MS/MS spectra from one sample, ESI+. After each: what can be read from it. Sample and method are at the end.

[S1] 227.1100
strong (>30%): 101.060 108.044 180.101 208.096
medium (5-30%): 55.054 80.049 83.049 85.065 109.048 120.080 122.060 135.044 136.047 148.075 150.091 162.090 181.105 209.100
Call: Ion C11H16NO4+, likely [M+H]+ of C11H15NO4; structure open. The selected precursor is its M+1 isotope peak. tR 2.7 min.

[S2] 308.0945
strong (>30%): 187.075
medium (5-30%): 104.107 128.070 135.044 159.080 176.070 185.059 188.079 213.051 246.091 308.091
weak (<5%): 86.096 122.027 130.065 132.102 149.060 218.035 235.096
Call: Best ion formula, uncertain: C15H18NO4S+. tR 2.7 min.
Peak formulas, by exact mass: m/z 86.096 C5H12N+; m/z 122.027 C3H8NO2S+ (loss of C12H10O2); m/z 128.070 C6H10NO2+ (loss of C9H8O2S); m/z 130.065 C9H8N+ (loss of C6H10O4S); m/z 135.044 C8H7O2+ (loss of C7H11NO2S); m/z 149.060 C9H9O2+ (loss of C6H9NO2S); m/z 159.080 C11H11O+ (loss of C4H7NO3S); m/z 176.070 C10H10NO2+ (loss of C5H8O2S); m/z 185.059 C12H9O2+ (loss of C3H9NO2S); m/z 187.075 C12H11O2+ (loss of C3H7NO2S); m/z 235.096 C13H15O4+ (loss of C2H3NS)

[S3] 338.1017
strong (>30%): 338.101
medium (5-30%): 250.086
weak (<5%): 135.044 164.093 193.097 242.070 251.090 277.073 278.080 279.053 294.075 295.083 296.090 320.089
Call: Ion C19H16NO5+, likely [M+H]+ of C19H15NO5; structure open. tR 2.7 min.
Peak formulas, by exact mass: m/z 135.044 C8H7O2+; m/z 250.086 C16H12NO2+ (loss of C3H4O3); m/z 277.073 C17H11NO3+•; m/z 278.080 C17H12NO3+ (loss of C2H4O2); m/z 294.075 C17H12NO4+ (loss of C2H4O); m/z 296.090 C17H14NO4+ (loss of C2H2O); m/z 338.101 C19H16NO5+ precursor

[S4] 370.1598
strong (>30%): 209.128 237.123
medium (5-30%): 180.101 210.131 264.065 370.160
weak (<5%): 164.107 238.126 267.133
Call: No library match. Formula candidates: C16H24N3O7+ (81% of fragment height). tR 2.8 min.

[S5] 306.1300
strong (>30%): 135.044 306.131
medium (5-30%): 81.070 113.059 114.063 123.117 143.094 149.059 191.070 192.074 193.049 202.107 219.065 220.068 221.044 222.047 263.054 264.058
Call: Best ion formula, uncertain: C14H21NNaO5+. Another ion of the same compound would help confirm this. tR 2.9 min.
Peak formulas, by exact mass: m/z 81.070 C6H9+; m/z 113.059 C6H9O2+ (loss of C8H12NNaO3); m/z 123.117 C9H15+ (loss of C5H6NNaO5); m/z 135.044 C8H7O2+ (loss of C6H14NNaO3); m/z 149.059 C9H9O2+ (loss of C5H12NNaO3); m/z 191.070 C11H11O3+ (loss of C3H10NNaO2); m/z 193.049 C10H9O4+ (loss of C4H12NNaO); m/z 202.107 C9H16NO4+ (loss of C5H5NaO); m/z 219.065 C12H11O4+ (loss of C2H10NNaO); m/z 306.131 C14H21NNaO5+ precursor

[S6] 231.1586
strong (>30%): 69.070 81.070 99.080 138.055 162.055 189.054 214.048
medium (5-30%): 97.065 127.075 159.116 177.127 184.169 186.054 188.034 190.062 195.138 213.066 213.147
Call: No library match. No formula scored well. Precursor loses H2O to 213.147, 2 H2O to 195.138, 3 H2O to 177.127. Small ions: 127.075 C7H11O2+, 99.080 C6H11O+, 97.065 C6H9O+, 81.070 C6H9+, 69.070 C5H9+. tR 2.9 min.

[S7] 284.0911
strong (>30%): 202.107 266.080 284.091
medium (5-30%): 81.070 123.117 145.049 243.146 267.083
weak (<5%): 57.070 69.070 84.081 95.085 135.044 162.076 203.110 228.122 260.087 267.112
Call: Ion C16H14NO4+, likely [M+H]+ of C16H13NO4; structure open. tR 2.9 min.
Structure candidates for C16H13NO4 [M+H]+, most likely first: Virstatin, O=C(O)CCCN1C(=O)c2cccc3cccc(c23)C1=O, p=0.22; something else, p=0.78
Peak formulas, by exact mass: m/z 81.070 C6H9+; m/z 145.049 C6H9O4+ (loss of C10H5N); m/z 266.080 C16H12NO3+ (loss of H2O); m/z 284.091 C16H14NO4+ precursor

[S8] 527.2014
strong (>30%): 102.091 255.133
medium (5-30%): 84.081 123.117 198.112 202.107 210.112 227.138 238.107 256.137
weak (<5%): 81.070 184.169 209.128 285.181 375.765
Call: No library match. Formula candidates: C27H31N2O9+ (85% of fragment height). Under C27H31N2O9+: fragments: 255.133 C12H19N2O4+, 238.107 C12H16NO4+, 227.138 C11H19N2O3+, 210.112 C11H16NO3+, 202.107 C9H16NO4+, 198.112 C10H16NO3+, 123.117 C9H15+, 102.091 C5H12NO+, 84.081 C5H10N+. tR 3.0 min.

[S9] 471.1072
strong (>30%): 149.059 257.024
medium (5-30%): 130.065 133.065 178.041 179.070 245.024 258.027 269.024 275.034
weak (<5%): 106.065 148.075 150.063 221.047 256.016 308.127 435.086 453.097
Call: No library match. Formula candidates: C21H25Cl2N2O6+ (100% of fragment height). Small ions: 130.065 C9H8N+. tR 3.0 min.

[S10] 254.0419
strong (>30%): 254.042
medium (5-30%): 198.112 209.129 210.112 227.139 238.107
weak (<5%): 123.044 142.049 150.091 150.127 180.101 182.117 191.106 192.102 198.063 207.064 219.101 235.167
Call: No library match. No formula scored well. Small ions: 142.049 C6H8NO3+, 123.044 C7H7O2+. tR 3.0 min.

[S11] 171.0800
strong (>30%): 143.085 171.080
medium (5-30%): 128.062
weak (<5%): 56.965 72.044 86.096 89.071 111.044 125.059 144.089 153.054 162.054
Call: Ion C12H11O+, likely [M+H]+ of C12H10O; structure open. tR 3.1 min.
Peak formulas, by exact mass: m/z 128.062 C10H8+•; m/z 143.085 C11H11+ (loss of CO); m/z 171.080 C12H11O+ precursor

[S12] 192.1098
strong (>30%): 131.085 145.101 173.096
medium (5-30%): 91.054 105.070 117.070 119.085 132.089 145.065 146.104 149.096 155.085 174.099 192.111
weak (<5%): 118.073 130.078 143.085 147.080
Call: Composition C12H15O2+; not identified further. The selected precursor is its M+1 isotope peak. tR 3.1 min.

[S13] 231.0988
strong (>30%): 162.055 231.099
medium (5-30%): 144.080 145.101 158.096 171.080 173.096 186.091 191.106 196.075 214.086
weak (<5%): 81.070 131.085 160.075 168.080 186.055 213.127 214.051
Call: Composition C12H16NaO3+; not identified further. Another ion of the same compound would help confirm this. Some main peaks are unassigned, so the spectrum may be mixed. tR 3.1 min.

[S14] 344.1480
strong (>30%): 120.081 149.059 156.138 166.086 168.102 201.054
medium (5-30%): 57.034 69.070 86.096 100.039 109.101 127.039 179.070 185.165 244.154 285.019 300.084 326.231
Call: Best ion formula, uncertain: C19H22NO5+. tR 3.1 min.
Peak formulas, by exact mass: m/z 57.034 C3H5O+; m/z 69.070 C5H9+; m/z 86.096 C5H12N+; m/z 100.039 C4H6NO2+; m/z 109.101 C8H13+; m/z 120.081 C8H10N+; m/z 127.039 C6H7O3+; m/z 149.059 C9H9O2+ (loss of C10H13NO3); m/z 166.086 C9H12NO2+ (loss of C10H10O3); m/z 168.102 C9H14NO2+ (loss of C10H8O3); m/z 179.070 C10H11O3+ (loss of C9H11NO2); m/z 201.054 C12H9O3+ (loss of C7H13NO2)

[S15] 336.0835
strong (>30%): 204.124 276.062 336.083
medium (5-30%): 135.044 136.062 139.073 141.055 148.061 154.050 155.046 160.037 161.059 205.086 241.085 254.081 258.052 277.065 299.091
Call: Best ion formula, uncertain: C17H15NNaO5+. Another ion of the same compound would help confirm this. tR 3.2 min.
Peak formulas, by exact mass: m/z 135.044 C8H7O2+; m/z 141.055 C7H9O3+ (loss of C10H6NNaO2); m/z 154.050 C7H8NO3+ (loss of C10H7NaO2); m/z 155.046 C9H8NaO+ (loss of C8H7NO4); m/z 160.037 C7H7NNaO2+ (loss of C10H8O3); m/z 161.059 C10H9O2+ (loss of C7H6NNaO3); m/z 205.086 C12H13O3+ (loss of C5H2NNaO2); m/z 241.085 C15H13O3+ (loss of C2H2NNaO2); m/z 254.081 C15H12NO3+ (loss of C2H3NaO2); m/z 258.052 C15H9NNaO2+ (loss of C2H6O3); m/z 276.062 C15H11NNaO3+ (loss of C2H4O2); m/z 299.091 C17H15O5+ (loss of NNa); m/z 336.083 C17H15NNaO5+ precursor

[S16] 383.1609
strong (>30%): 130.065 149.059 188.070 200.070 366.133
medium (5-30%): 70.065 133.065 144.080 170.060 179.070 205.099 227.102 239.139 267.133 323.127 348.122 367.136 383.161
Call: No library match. No formula scored well. Small ions: 144.080 C10H10N+, 130.065 C9H8N+, 70.065 C4H8N+. tR 3.3 min.

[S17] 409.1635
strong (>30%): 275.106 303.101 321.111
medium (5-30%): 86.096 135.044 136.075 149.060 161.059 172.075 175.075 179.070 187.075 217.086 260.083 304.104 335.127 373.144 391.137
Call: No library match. Formula candidates: C16H29N2O8S+ (88% of fragment height). Small ions: 172.075 C11H10NO+, 136.075 C8H10NO+, 86.096 C5H12N+. tR 3.3 min.

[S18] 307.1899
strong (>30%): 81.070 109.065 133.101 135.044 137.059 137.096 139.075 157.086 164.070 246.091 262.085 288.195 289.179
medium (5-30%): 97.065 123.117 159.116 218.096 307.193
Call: Composition C18H27O4+; not identified further. tR 3.3 min.
Peak formulas, by exact mass: m/z 81.070 C6H9+; m/z 97.065 C6H9O+; m/z 109.065 C7H9O+ (loss of C11H18O3); m/z 123.117 C9H15+ (loss of C9H12O4); m/z 133.101 C10H13+ (loss of C8H14O4); m/z 135.044 C8H7O2+ (loss of C10H20O2); m/z 137.059 C8H9O2+ (loss of C10H18O2); m/z 137.096 C9H13O+ (loss of C9H14O3); m/z 139.075 C8H11O2+ (loss of C10H16O2); m/z 157.086 C8H13O3+ (loss of C10H14O); m/z 159.116 C12H15+ (loss of C6H12O4); m/z 289.179 C18H25O3+ (loss of H2O); m/z 307.193 C18H27O4+ precursor

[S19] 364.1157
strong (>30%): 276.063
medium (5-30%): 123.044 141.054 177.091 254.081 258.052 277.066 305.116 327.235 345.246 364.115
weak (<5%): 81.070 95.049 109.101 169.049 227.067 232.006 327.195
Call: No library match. Formula candidates: C19H17F3NO3+ (71% of fragment height). Small ions: 141.054 C7H9O3+, 123.044 C7H7O2+. tR 3.3 min.

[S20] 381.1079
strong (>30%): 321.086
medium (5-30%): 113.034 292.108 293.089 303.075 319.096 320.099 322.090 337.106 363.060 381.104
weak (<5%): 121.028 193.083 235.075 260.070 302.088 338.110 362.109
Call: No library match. Formula candidates: C20H17N2O6+ (80% of fragment height). Precursor loses C2H4O2 to 321.086. Small ions: 113.034 C4H5N2O2+. tR 3.3 min.

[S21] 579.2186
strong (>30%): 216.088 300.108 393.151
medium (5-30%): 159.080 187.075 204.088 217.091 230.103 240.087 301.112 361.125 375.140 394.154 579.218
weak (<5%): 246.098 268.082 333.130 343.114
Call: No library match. No formula scored well. tR 3.4 min.

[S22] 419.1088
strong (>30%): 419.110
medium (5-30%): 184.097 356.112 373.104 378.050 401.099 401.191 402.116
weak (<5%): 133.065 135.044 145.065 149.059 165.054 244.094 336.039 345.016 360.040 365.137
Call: Best ion formula, uncertain: C22H20NaO7+. tR 3.4 min.

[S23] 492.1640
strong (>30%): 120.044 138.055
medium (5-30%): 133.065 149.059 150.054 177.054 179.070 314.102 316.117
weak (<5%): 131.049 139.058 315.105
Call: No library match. Formula candidates: C27H26NO8+ (92% of fragment height). Under C27H26NO8+: main product ions: 316.117 C17H18NO5+, 314.102 C17H16NO5+, 179.070 C10H11O3+, 177.054 C10H9O3+, 150.054 C8H8NO2+, 149.059 C9H9O2+, 138.055 C7H8NO2+, 133.065 C9H9O+, 131.049 C9H7O+, 120.044 C7H6NO+. tR 3.4 min.

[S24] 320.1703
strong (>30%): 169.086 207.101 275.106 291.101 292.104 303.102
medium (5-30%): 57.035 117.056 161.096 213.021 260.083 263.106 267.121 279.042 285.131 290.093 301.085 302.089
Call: Best ion formula, uncertain: C14H26NO7+. Another ion of the same compound would help confirm this. Some main peaks are unassigned, so the spectrum may be mixed. tR 3.4 min.

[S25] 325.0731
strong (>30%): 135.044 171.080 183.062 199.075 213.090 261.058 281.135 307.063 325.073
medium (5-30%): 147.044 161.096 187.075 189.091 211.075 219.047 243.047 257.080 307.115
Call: Best ion formula, uncertain: C15H17O6S+. tR 3.4 min.
Peak formulas, by exact mass: m/z 135.044 C8H7O2+ (loss of C7H10O4S); m/z 147.044 C9H7O2+ (loss of C6H10O4S); m/z 161.096 C11H13O+ (loss of C4H4O5S); m/z 171.080 C12H11O+ (loss of C3H6O5S); m/z 187.075 C12H11O2+ (loss of C3H6O4S); m/z 189.091 C12H13O2+ (loss of C3H4O4S); m/z 199.075 C13H11O2+ (loss of C2H6O4S); m/z 211.075 C14H11O2+ (loss of CH6O4S); m/z 213.090 C14H13O2+ (loss of CH4O4S); m/z 219.047 C12H11O2S+ (loss of C3H6O4); m/z 243.047 C14H11O2S+ (loss of CH6O4); m/z 257.080 C15H13O4+ (loss of H4O2S); m/z 261.058 C14H13O3S+ (loss of CH2O2 + H2O); m/z 307.063 C15H15O5S+ (loss of H2O); m/z 325.073 C15H17O6S+ precursor

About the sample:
Sample origin: Alternaria
Acquired on: Q Exactive
Extract: ethyl acetate
Time: 3 weeks
Material: fungal culture extract
Method: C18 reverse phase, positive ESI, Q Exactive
Title: Chemical and Genetic Fungal Diversity
Tags: LCMS, ALTERNARIA
